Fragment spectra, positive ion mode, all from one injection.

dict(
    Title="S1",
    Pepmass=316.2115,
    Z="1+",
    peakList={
    60.045: 0.02,
    62.061: (0.06, "C2H8NO+"),
    81.069: 0.03,
    102.091: (1.00, "C5H12NO+"),
    115.039: 0.04,
    123.117: (0.22, "C9H15+"),
    128.106: (0.04, "C7H14NO+"),
    133.049: 0.03,
    239.118: 0.03,
    316.211: (0.24, "C16H30NO5+ precursor")
}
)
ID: C16H30NO5+; most likely C16H29NO5 as [M+H]+. No structure assigned.
Structure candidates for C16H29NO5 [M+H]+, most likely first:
- 0.11 COC(=O)CCC(=O)OCCN1C(C)(C)CC(O)CC1(C)C
- 0.03 CC1(C)CC(OC(=O)CCCC(=O)O)CC(C)(C)N1CCO (in silico)
- 0.03 COC(=O)CCC(=O)OC1CC(C)(C)N(CCO)C(C)(C)C1 (in silico)
- 0.83 other

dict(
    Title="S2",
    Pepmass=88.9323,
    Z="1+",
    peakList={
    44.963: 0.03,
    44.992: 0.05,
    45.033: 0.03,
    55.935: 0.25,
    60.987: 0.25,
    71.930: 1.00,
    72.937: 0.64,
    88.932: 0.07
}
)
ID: Reads as inorganic or metal-containing ion.

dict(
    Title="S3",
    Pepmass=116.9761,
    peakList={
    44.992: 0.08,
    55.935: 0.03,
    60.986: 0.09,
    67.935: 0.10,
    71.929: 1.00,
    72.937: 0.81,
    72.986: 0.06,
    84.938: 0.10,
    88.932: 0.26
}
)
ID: Reads as inorganic or metal-containing ion.

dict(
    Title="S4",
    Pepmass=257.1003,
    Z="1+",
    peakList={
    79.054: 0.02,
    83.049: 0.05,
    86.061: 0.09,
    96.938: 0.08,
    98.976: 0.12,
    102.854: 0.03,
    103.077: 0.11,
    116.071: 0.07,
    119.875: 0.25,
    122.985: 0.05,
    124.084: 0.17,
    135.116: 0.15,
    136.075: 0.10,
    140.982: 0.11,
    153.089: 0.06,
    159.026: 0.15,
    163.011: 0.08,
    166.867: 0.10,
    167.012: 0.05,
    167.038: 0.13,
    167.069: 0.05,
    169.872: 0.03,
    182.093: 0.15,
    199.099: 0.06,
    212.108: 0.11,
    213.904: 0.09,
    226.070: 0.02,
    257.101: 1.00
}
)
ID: Small ions: 136.075 C8H10NO+, 116.071 C5H10NO2+, 79.054 C6H7+. Often a marker: 136.075 (tyrosine immonium); isomers are possible.

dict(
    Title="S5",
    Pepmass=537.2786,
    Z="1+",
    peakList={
    70.066: (0.06, "C4H8N+"),
    110.071: (0.08, "C5H8N3+"),
    112.087: (0.04, "C5H10N3+"),
    166.060: 0.04,
    175.119: (0.07, "C6H15N4O2+"),
    197.103: (0.10, "C8H13N4O2+"),
    208.070: 0.09,
    209.102: 0.06,
    225.097: 1.00,
    226.101: 0.04,
    278.124: 0.07,
    296.134: (0.89, "C12H18N5O4+"),
    297.138: 0.07,
    313.187: 0.04,
    350.181: (0.09, "C16H24N5O4+"),
    381.223: (0.09, "C17H29N6O4+"),
    409.218: (0.54, "C18H29N6O5+"),
    410.220: 0.04,
    424.192: (0.04, "C17H26N7O6+"),
    426.245: (0.24, "C18H32N7O5+"),
    450.245: (0.06, "C20H32N7O5+ (loss of C3H5NO2)"),
    478.239: (0.08, "C21H32N7O6+ (loss of C2H5NO)"),
    509.284: (0.15, "C22H37N8O6+ (loss of CO)"),
    519.267: (0.10, "C23H35N8O6+ (loss of H2O)"),
    520.253: 0.05,
    529.260: 0.10,
    529.759: 0.04,
    537.277: (0.77, "C23H37N8O7+ precursor")
}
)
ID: C23H37N8O7+; most likely C23H36N8O7 as [M+H]+. No structure assigned.

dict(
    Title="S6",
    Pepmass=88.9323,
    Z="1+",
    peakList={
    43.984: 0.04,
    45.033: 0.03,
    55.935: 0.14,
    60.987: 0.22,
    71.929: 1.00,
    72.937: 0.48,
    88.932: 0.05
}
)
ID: Reads as inorganic or metal-containing ion.

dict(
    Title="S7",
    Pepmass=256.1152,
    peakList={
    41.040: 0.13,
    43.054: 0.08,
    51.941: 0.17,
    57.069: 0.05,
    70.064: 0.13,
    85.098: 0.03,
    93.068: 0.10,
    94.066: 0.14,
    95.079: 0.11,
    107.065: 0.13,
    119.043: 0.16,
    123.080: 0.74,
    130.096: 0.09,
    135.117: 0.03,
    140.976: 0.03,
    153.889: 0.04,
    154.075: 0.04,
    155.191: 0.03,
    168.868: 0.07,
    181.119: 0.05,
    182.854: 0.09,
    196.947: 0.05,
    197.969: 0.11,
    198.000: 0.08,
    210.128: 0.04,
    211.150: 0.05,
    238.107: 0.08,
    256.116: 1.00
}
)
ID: Small ions: 70.064 C4H8N+, 43.054 C3H7+. Often a marker: 70.064 (proline immonium); isomers are possible.

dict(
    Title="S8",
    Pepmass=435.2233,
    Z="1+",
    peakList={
    44.050: 0.08,
    70.065: (0.96, "C4H8N+"),
    74.060: (0.07, "C3H8NO+"),
    120.080: (0.23, "C8H10N+"),
    123.054: 0.07,
    129.099: 0.04,
    156.072: 0.07,
    173.091: 0.04,
    191.099: 0.21,
    201.088: 0.04,
    213.087: 0.03,
    217.132: (1.00, "C13H17N2O+"),
    218.137: 0.07,
    221.127: (0.10, "C12H17N2O2+"),
    231.076: (0.05, "C12H11N2O3+"),
    245.126: 0.57,
    246.132: 0.03,
    249.122: (0.14, "C13H17N2O3+"),
    252.022: 0.05,
    254.123: 0.04,
    320.162: 0.11,
    338.169: (0.14, "C16H24N3O5+ (loss of C5H7NO)"),
    346.173: 0.32,
    376.853: 0.04,
    396.177: 0.08,
    403.236: 0.04,
    417.212: (0.23, "C21H29N4O5+ (loss of H2O)"),
    435.220: (0.13, "C21H31N4O6+ precursor")
}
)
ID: C21H31N4O6+; most likely C21H30N4O6 as [M+H]+. No structure assigned.

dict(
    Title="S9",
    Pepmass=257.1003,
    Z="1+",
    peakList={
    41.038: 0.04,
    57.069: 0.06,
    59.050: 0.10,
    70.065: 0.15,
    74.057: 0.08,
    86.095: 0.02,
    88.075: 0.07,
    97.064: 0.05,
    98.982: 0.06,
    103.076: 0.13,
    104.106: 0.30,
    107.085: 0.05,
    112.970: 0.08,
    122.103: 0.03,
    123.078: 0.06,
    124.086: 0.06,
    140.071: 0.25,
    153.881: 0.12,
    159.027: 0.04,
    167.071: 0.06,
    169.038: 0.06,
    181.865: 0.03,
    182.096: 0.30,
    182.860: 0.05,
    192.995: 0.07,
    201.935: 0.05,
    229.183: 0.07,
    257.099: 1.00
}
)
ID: Small ions: 140.071 C7H10NO2+, 107.085 C8H11+, 104.106 C5H14NO+, 103.076 C5H11O2+, 88.075 C4H10NO+, 70.065 C4H8N+, 59.050 C3H7O+, 57.069 C4H9+, 41.038 C3H5+. Often a marker: 104.106 (choline), 70.065 (proline immonium); isomers are possible.

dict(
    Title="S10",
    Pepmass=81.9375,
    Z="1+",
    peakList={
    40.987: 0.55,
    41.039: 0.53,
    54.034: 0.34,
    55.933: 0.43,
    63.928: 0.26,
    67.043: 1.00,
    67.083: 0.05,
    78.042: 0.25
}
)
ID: No confident match or formula.

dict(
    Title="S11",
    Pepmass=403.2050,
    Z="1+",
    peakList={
    60.056: 0.01,
    70.065: (0.05, "C4H8N+"),
    87.055: (0.04, "C3H7N2O+"),
    88.040: (0.02, "C3H6NO2+"),
    112.087: (0.03, "C5H10N3+"),
    116.071: (0.02, "C5H10NO2+"),
    158.092: (0.04, "C6H12N3O2+"),
    175.119: (0.22, "C6H15N4O2+"),
    184.071: (0.02, "C7H10N3O3+"),
    212.066: (0.02, "C8H10N3O4+"),
    229.092: (0.04, "C8H13N4O4+"),
    238.081: 0.01,
    255.108: (0.02, "C10H15N4O4+"),
    272.134: (0.06, "C10H18N5O4+"),
    282.119: (0.03, "C11H16N5O4+"),
    289.161: (0.01, "C10H21N6O4+"),
    293.087: 0.01,
    309.117: 0.02,
    310.110: 0.01,
    334.115: 0.01,
    335.097: 0.02,
    352.124: 0.05,
    368.166: (0.03, "C14H22N7O5+ (loss of H2O + NH3)"),
    369.152: 0.05,
    385.193: (0.02, "C14H25N8O5+ (loss of H2O)"),
    386.178: (0.18, "C14H24N7O6+ (loss of NH3)"),
    387.180: 0.01,
    403.204: (1.00, "C14H27N8O6+ precursor")
}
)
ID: Tentatively Asn-Asn-Arg, NC(=O)CC(N)C(=O)NC(CC(N)=O)C(=O)NC(CCCN=C(N)N)C(=O)O or a related isomer (C14H26N8O6, [M+H]+). Likely class: Polypeptides.
Structure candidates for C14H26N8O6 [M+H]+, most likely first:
- 0.59 Asn-Asn-Arg, NC(=O)CC(N)C(=O)NC(CC(N)=O)C(=O)NC(CCCN=C(N)N)C(=O)O
- 0.41 other

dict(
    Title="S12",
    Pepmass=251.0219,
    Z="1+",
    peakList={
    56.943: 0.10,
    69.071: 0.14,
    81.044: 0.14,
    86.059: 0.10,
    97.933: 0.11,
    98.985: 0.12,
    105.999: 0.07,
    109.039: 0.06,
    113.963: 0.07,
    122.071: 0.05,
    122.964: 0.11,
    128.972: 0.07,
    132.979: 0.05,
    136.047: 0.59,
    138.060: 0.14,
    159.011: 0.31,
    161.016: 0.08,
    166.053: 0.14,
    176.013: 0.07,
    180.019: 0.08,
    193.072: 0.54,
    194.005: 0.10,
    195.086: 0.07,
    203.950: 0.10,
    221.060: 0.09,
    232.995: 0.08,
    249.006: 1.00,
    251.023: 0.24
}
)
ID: Small ions: 109.039 C5H5N2O+, 81.044 C4H5N2+.

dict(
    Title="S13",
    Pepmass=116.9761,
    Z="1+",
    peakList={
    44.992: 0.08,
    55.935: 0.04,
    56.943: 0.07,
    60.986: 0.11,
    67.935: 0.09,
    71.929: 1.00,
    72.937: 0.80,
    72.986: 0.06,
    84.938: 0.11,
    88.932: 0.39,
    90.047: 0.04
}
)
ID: Reads as inorganic or metal-containing ion.

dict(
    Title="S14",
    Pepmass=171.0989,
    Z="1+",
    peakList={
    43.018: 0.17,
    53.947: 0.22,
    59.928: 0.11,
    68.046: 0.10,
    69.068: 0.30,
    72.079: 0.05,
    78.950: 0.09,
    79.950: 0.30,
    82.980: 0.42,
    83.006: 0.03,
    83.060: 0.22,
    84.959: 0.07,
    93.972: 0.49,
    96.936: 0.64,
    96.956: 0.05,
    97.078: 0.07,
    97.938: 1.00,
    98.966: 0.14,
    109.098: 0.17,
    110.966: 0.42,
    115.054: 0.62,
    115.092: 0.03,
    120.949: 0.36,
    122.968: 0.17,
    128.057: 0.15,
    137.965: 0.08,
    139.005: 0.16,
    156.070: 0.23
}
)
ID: No confident match or formula.

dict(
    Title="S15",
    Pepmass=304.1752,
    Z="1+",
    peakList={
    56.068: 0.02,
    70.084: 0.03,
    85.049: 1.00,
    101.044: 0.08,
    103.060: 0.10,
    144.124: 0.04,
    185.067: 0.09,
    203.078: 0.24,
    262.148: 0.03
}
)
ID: The ion is C14H26NO6+. This scan alone may not settle the call.

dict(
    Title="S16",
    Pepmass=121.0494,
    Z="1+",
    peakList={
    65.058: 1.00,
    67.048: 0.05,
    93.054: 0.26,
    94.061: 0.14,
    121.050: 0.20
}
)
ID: Losses from the precursor: CO to 93.054. Small ions: 93.054 C3H9O3+.

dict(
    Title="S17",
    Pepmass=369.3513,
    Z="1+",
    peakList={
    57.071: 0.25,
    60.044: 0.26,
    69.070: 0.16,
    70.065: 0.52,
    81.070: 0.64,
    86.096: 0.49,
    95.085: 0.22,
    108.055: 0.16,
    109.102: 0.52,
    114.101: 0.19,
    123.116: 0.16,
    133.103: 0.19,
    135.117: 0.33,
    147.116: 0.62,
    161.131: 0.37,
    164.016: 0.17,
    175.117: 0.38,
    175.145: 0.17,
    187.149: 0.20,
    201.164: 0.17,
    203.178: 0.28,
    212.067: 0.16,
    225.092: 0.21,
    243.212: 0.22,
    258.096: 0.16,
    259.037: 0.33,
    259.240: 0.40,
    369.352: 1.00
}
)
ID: Small ions: 147.116 C11H15+, 135.117 C10H15+, 108.055 C5H6N3+, 95.085 C7H11+, 86.096 C5H12N+, 81.070 C6H9+, 70.065 C4H8N+, 69.070 C5H9+, 60.044 C2H6NO+. Often a marker: 86.096 (leucine or isoleucine immonium), 70.065 (proline immonium); isomers are possible.

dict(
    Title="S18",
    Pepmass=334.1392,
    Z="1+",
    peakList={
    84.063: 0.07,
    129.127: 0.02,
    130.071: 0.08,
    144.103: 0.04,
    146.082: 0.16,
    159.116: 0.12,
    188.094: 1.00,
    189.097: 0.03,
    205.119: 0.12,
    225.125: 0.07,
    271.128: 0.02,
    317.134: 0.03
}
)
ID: Small ions: 159.116 C12H15+. Candidate ion formulas, none certain: C16H20N3O5+ (score 0.13, explains 46%).

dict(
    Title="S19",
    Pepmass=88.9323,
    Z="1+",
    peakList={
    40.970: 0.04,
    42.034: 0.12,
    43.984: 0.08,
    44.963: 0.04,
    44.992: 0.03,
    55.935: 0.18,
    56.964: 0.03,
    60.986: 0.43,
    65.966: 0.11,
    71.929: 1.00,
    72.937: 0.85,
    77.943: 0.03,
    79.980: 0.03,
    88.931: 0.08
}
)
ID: Reads as inorganic or metal-containing ion.

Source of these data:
Organism: Homo sapiens
Acquired on: 6545 Q-TOF LC/MS
Project: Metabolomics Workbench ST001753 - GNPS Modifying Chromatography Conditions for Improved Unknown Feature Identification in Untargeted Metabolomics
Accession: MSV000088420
